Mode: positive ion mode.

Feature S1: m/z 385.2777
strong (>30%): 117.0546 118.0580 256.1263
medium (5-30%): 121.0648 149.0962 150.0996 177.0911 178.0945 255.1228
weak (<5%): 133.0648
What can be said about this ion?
Ion C21H38NO5+, likely [M+NH4]+ of C21H34O5; structure open. The selected precursor is its M+1 isotope peak. Confidence 0.86. It comes off at 653 s.

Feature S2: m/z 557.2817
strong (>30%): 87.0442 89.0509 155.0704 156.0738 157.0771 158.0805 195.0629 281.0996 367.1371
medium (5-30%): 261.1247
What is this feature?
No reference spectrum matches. No confident formula. Fragments with one fitting formula: 155.0704 C8H11O3+, 87.0442 C4H7O2+. It comes off at 493 s.

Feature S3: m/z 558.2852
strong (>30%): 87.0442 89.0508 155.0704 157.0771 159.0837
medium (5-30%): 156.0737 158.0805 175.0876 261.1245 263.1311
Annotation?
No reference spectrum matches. No confident formula. Fragments with one fitting formula: 155.0704 C8H11O3+, 87.0442 C4H7O2+. It comes off at 492 s.

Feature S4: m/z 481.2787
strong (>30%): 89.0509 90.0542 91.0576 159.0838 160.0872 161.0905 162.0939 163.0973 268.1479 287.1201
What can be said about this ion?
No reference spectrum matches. No confident formula. Fragments with one fitting formula: 160.0872 C9H10N3+. It comes off at 441 s.

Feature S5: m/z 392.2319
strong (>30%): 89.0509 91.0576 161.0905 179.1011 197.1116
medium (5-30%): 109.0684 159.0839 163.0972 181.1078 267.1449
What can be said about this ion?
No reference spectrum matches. No confident formula. It comes off at 378 s.

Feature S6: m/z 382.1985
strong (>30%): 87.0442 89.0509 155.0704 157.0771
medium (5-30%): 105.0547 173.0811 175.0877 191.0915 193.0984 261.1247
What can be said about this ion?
Tentative composition C16H30NO9+. The selected precursor is its M+2 isotope peak. Confidence 0.69. It comes off at 379 s.

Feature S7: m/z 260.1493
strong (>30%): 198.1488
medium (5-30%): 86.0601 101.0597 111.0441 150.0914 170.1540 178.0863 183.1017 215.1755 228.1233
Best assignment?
Ion C12H22NO5+, likely [M+H]+ of C12H21NO5; structure open. Confidence 0.89. It comes off at 292 s.
Peak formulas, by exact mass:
  86.0601 C4H8NO+ loss of C8H14O4
  101.0597 C5H9O2+ loss of C7H13NO3
  111.0441 C6H7O2+ loss of C6H15NO3
  150.0914 C9H12NO+ loss of C3H10O4
  170.1540 C10H20NO+ loss of C2H2O4
  178.0863 C10H12NO2+ loss of C2H10O3
  183.1017 C10H15O3+ loss of C2H7NO2
  198.1488 C11H20NO2+ loss of CH2O3
  228.1233 C11H18NO4+ loss of CH4O
Candidates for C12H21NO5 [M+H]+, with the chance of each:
  O=C(O)CCCCCCC(=O)NCCCC(=O)O (in silico): 10%
  something else: 90%

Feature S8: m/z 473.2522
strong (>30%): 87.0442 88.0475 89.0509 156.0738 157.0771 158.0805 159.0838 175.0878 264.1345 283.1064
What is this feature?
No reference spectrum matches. No confident formula. Fragments with one fitting formula: 87.0442 C4H7O2+. It comes off at 439 s.

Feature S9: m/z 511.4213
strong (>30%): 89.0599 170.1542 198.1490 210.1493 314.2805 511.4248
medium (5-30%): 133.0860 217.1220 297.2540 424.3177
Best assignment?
Ion C28H55N4O4+, likely [M+H]+ of C28H54N4O4; structure open. A better scan would help confirm this. Confidence 0.89. It comes off at 485 s.
Peak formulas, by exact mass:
  170.1542 C10H20NO+
  198.1490 C11H20NO2+
  210.1493 C12H20NO2+
  217.1220 C14H17O2+
  297.2540 C17H33N2O2+
  314.2805 C17H36N3O2+ loss of C11H19NO2
  424.3177 C23H42N3O4+ loss of C5H13N
  511.4248 C28H55N4O4+ precursor
Candidates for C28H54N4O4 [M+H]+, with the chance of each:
  CCCCCNC(=O)CCCCC(=O)NCCCCCCNC(=O)CCCCC(=O)NCCCCC (in silico): 14%
  something else: 86%

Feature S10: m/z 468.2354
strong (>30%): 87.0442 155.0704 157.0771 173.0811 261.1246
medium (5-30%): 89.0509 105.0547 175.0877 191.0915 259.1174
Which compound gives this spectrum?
Tentative composition C20H36NO11+. The selected precursor is its M+2 isotope peak. Confidence 0.61. It comes off at 442 s.

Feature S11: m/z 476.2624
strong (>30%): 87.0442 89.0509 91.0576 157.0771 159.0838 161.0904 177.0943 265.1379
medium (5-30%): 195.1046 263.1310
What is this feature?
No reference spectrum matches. No confident formula. Fragments with one fitting formula: 87.0442 C4H7O2+. It comes off at 438 s.

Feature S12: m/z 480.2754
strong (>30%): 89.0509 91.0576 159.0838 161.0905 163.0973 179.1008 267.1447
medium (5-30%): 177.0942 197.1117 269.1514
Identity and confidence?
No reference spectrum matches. No confident formula. It comes off at 442 s.

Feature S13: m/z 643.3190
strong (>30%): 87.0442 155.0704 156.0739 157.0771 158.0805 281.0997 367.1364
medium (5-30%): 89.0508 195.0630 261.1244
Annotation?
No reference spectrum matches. No confident formula. Fragments with one fitting formula: 155.0704 C8H11O3+, 87.0442 C4H7O2+. It comes off at 538 s.

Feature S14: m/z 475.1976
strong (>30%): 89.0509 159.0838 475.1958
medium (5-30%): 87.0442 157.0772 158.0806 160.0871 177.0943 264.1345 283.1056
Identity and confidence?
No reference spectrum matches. No confident formula. Fragments with one fitting formula: 87.0442 C4H7O2+. It comes off at 442 s.

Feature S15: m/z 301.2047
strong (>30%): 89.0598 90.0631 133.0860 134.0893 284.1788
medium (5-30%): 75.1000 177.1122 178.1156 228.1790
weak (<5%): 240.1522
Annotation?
The ion is C12H30NO7+. The selected precursor is its M+1 isotope peak. It comes off at 177 s.

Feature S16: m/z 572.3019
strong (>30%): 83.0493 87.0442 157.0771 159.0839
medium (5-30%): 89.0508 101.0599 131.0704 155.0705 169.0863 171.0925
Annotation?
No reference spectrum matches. No confident formula. Fragments with one fitting formula: 169.0863 C9H13O3+, 155.0705 C8H11O3+, 131.0704 C6H11O3+, 101.0599 C5H9O2+, 87.0442 C4H7O2+, 83.0493 C5H7O+. It comes off at 525 s.

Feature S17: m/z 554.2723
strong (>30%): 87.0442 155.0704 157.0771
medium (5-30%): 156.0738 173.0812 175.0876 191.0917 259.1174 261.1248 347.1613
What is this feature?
[M+NH4]+ of C24H38O13; best candidate, uncertain: CC(O)CC(=O)OC(C)CC(=O)OC(C)CC(=O)OC(C)CC(=O)OC(C)CC(=O)OC(C)CC(=O)O. Likely class: Carboxylic acids and derivatives. The selected precursor is its M+2 isotope peak. Confidence 0.65. It comes off at 494 s.

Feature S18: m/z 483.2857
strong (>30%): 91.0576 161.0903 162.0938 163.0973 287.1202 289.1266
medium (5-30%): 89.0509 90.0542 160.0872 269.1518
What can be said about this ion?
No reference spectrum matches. No confident formula. Fragments with one fitting formula: 160.0872 C9H10N3+. It comes off at 441 s.

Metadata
Source given for the study: environmental samples
Instrument: Q Exactive
Study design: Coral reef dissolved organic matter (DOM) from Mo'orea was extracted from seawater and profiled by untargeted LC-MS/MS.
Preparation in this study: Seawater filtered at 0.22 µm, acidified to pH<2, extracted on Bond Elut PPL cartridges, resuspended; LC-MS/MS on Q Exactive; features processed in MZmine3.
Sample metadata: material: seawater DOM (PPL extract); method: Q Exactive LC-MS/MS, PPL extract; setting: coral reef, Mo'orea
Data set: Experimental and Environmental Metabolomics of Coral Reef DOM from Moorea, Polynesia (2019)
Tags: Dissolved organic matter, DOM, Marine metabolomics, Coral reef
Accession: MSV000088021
